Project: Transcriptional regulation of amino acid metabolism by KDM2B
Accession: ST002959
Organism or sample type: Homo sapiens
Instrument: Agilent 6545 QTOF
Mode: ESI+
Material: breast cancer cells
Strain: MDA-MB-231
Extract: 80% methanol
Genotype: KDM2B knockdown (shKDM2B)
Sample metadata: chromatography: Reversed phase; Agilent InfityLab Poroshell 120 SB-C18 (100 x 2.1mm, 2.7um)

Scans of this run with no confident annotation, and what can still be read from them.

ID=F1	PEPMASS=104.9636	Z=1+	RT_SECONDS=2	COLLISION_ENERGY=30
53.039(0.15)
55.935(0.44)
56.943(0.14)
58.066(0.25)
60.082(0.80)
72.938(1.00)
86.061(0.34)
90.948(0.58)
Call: Likely iron adduct ion: FeCH5O2+. Confidence 0.97.

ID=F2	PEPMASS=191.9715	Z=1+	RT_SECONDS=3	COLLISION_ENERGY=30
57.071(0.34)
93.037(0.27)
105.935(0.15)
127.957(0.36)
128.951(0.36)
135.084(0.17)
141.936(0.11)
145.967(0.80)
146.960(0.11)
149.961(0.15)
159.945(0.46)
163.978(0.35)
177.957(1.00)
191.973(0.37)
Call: Likely inorganic or metal-containing ion. Confidence 0.80.

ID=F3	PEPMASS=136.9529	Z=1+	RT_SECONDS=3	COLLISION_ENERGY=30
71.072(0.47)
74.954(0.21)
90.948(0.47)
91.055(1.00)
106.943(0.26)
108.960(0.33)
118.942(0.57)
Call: Likely inorganic or metal-containing ion. Confidence 0.80.

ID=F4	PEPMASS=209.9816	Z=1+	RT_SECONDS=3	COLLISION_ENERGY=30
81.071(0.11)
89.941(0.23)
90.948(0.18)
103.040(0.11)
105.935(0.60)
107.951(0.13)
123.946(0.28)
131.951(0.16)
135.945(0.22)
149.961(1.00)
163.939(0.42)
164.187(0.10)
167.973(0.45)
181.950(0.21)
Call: Likely inorganic or metal-containing ion. Confidence 0.80.

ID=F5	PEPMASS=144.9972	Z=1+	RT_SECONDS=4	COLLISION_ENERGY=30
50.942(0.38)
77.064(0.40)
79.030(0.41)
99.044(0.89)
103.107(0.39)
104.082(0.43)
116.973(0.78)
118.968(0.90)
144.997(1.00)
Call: Likely inorganic or metal-containing ion. A better scan would help confirm this. Confidence 0.78.

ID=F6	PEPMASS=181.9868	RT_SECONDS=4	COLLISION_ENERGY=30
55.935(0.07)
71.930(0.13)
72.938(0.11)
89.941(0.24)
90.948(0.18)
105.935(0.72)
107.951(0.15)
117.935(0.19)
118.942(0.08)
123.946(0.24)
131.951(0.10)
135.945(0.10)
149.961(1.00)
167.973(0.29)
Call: Likely inorganic or metal-containing ion. Confidence 0.80.

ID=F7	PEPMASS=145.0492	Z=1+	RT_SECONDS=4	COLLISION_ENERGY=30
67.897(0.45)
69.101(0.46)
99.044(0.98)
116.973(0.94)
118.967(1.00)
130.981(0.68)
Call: Composition C6H9O4+; not identified further. Possibly formed in the source. Some main peaks are unassigned, so the spectrum may be mixed.

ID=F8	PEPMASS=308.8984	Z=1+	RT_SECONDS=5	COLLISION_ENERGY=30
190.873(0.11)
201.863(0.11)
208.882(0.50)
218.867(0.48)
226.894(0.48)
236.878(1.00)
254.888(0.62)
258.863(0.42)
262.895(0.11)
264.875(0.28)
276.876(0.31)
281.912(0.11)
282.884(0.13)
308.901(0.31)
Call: Likely inorganic or metal-containing ion. Confidence 0.80.
